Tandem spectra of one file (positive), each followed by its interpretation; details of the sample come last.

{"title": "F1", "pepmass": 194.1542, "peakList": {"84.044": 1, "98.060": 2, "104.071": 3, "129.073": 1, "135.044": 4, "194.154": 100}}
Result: Best ion formula, uncertain: C12H20NO+. This spectrum alone may not be enough to confirm it. Eluted at 2.9 min. Collision energy 30.

{"title": "F2", "z": "1+", "pepmass": 279.1593, "peakList": {"149.023": [100, "C8H5O3+"], "205.087": 2}}
Result: [M+H]+ of C16H22O4; a weak lead is Dibutyl phthalate, CCCCOC(=O)c1ccccc1C(=O)OCCCC or something close to it. Likely class: Benzene and substituted derivatives. Eluted at 2.9 min. Collision energy 30.
Candidates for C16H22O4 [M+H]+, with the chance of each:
- Dibutyl phthalate, CCCCOC(=O)c1ccccc1C(=O)OCCCC (0.48)
- Diisobutyl phthalate, CC(C)COC(=O)c1ccccc1C(=O)OCC(C)C (0.07)
- Octyl hydrogen phthalate, CCCCCCCCOC(=O)c1ccccc1C(=O)O (0.06)
- Butyl isobutyl phthalate, CCCCOC(=O)c1ccccc1C(=O)OCC(C)C (0.03)
- something else (0.36)

{"title": "F3", "z": "1+", "pepmass": 828.5397, "peakList": {"86.096": [9, "C5H12N+"], "104.107": 1, "125.000": [5, "C2H6O4P+"], "184.073": [100, "C5H15NO4P+"], "828.539": [13, "C44H79NO11P+ precursor"]}}
Result: Probably PC 36:5;O3, C44H78NO11P, as [M+H]+. Eluted at 2.9 min. Collision energy 30.

{"title": "F4", "z": "1+", "pepmass": 324.2173, "peakList": {"80.869": 2, "149.023": [100, "C8H5O3+"], "188.109": 2, "205.086": 16, "217.772": 3, "217.792": 4, "242.785": 2}}
Result: [M+NH4]+ of C18H26O4; a weak lead is 2-O-(3-methylbutyl) 1-O-pentyl benzene-1,2-dicarboxylate, CCCCCOC(=O)c1ccccc1C(=O)OCCC(C)C or something close to it. Likely class: Benzene and substituted derivatives. Eluted at 2.9 min. Collision energy 30.

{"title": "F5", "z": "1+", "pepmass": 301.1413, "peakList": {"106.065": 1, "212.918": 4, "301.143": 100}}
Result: Ion formula C16H22NaO4+; adduct and structure open. This ion alone may not settle the call. Eluted at 2.9 min. Collision energy 30.

{"title": "F6", "z": "1+", "pepmass": 186.0583, "peakList": {"93.057": [1, "C6H7N+•"], "106.065": [6, "C7H8N+"], "168.048": [2, "C8H10NOS+"], "186.058": [100, "C8H12NO2S+ precursor"]}}
Result: Best ion formula, uncertain: C8H12NO2S+. This spectrum alone may not be enough to confirm it. Eluted at 3.0 min. Collision energy 30.

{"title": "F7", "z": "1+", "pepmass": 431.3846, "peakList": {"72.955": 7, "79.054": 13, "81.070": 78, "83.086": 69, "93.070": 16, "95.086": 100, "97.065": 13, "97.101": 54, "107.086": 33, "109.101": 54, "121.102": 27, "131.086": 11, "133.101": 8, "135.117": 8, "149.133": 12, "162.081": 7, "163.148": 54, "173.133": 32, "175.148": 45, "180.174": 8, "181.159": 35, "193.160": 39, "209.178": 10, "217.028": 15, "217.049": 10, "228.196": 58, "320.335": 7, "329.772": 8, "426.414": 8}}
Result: Ranked ion formulas (unconfirmed): C24H51N2O4+, score 0.77. If C24H51N2O4+: main product ions: 228.196 C13H26NO2+, 193.160 C13H21O+, 181.159 C12H21O+, 180.174 C12H22N+, 175.148 C13H19+, 173.133 C13H17+, 163.148 C12H19+, 149.133 C11H17+, 135.117 C10H15+, 133.101 C10H13+, 131.086 C10H11+, 109.101 C8H13+, 107.086 C8H11+, 97.101 C7H13+, 97.065 C6H9O+, 95.086 C7H11+, 93.070 C7H9+, 83.086 C6H11+, 81.070 C6H9+, 79.054 C6H7+. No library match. Eluted at 3.0 min. Collision energy 30.

{"title": "F8", "z": "1+", "pepmass": 186.0583, "peakList": {"93.057": [1, "C6H7N+•"], "106.065": [6, "C7H8N+"], "168.048": [2, "C8H10NOS+"], "186.058": [100, "C8H12NO2S+ precursor"]}}
Result: Best ion formula, uncertain: C8H12NO2S+. This spectrum alone may not be enough to confirm it. Eluted at 3.0 min. Collision energy 30.

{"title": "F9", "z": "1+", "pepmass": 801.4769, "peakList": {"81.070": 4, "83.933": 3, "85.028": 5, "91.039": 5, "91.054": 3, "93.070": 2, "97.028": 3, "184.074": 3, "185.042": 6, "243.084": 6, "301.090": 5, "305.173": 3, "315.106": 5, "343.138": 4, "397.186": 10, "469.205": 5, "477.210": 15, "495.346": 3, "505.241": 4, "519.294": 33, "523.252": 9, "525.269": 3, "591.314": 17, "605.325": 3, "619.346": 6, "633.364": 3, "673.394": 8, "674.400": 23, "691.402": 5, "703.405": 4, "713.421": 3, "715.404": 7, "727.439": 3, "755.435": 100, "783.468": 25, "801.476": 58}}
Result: Mass differences fit H2O to 783.468, C2H6O to 755.435. Formula: undetermined. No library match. Eluted at 3.0 min. Collision energy 30.

{"title": "F10", "z": "1+", "pepmass": 324.2173, "peakList": {"72.101": 3, "105.916": 3, "149.024": [100, "C8H5O3+"], "205.085": 16, "304.226": 4}}
Result: Best ion formula, uncertain: C18H30NO4+. Likely class: Benzene and substituted derivatives. Eluted at 3.0 min. Collision energy 30.

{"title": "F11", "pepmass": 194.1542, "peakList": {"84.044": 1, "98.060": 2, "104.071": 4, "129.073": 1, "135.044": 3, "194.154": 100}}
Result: Ion formula C12H20NO+; adduct and structure open. May be an in-source fragment. Eluted at 3.0 min. Collision energy 30.

{"title": "F12", "z": "1+", "pepmass": 279.1594, "peakList": {"149.023": [100, "C8H5O3+"], "205.086": 2}}
Result: [M+H]+ of C16H22O4; a weak lead is Dibutyl phthalate, CCCCOC(=O)c1ccccc1C(=O)OCCCC or something close to it. Likely class: Benzene and substituted derivatives. Eluted at 3.0 min. Collision energy 30.
Candidates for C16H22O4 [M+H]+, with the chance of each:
- Dibutyl phthalate, CCCCOC(=O)c1ccccc1C(=O)OCCCC (0.48)
- Diisobutyl phthalate, CC(C)COC(=O)c1ccccc1C(=O)OCC(C)C (0.07)
- Octyl hydrogen phthalate, CCCCCCCCOC(=O)c1ccccc1C(=O)O (0.06)
- Butyl isobutyl phthalate, CCCCOC(=O)c1ccccc1C(=O)OCC(C)C (0.03)
- something else (0.36)

{"title": "F13", "z": "1+", "pepmass": 186.0583, "peakList": {"93.057": [1, "C6H7N+•"], "106.065": [6, "C7H8N+"], "168.048": [2, "C8H10NOS+"], "186.058": [100, "C8H12NO2S+ precursor"]}}
Result: Best ion formula, uncertain: C8H12NO2S+. This spectrum alone may not be enough to confirm it. Eluted at 3.0 min. Collision energy 30.

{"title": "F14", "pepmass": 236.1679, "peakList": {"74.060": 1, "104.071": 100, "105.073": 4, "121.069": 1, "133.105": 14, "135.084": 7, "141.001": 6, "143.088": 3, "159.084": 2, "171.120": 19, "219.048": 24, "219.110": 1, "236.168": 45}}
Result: Ranked ion formulas (unconfirmed): C11H26NO2S+, score 0.68. If C11H26NO2S+: fragments: 171.120 C10H19S+, 135.084 C6H15OS+, 133.105 C7H17S+, 104.071 C4H10NO2+. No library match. Eluted at 3.1 min. Collision energy 30.

{"title": "F15", "z": "1+", "pepmass": 324.2173, "peakList": {"71.070": 3, "149.024": [100, "C8H5O3+"], "171.025": 4, "205.086": 12, "304.225": 7}}
Result: Ion C18H30NO4+, likely [M+NH4]+ of C18H26O4; structure open. Likely class: Benzene and substituted derivatives. Eluted at 3.1 min. Collision energy 30.
Candidates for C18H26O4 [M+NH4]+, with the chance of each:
- 1-O-butyl 2-O-hexyl benzene-1,2-dicarboxylate, CCCCCCOC(=O)c1ccccc1C(=O)OCCCC (0.13)
- something else (0.87)

{"title": "F16", "z": "1+", "pepmass": 301.1412, "peakList": {"83.085": [1, "C6H11+"], "93.069": [1, "C7H9+"], "106.065": 2, "121.102": 1, "147.081": [1, "C10H11O+"], "219.101": [1, "C13H15O3+"], "301.143": [100, "C16H22NaO4+ precursor"]}}
Result: Ion formula C16H22NaO4+; adduct and structure open. Likely class: Benzene and substituted derivatives. This ion alone may not settle the call. Eluted at 3.1 min. Collision energy 30.

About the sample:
Source: Arabidopsis thaliana
Instrument: Thermo Q Exactive HF hybrid Orbitrap
Material: plant tissue
Method: lipidomics, CSH C18, positive mode
Data set: Arabidopsis Nit1 knockout metabolomics
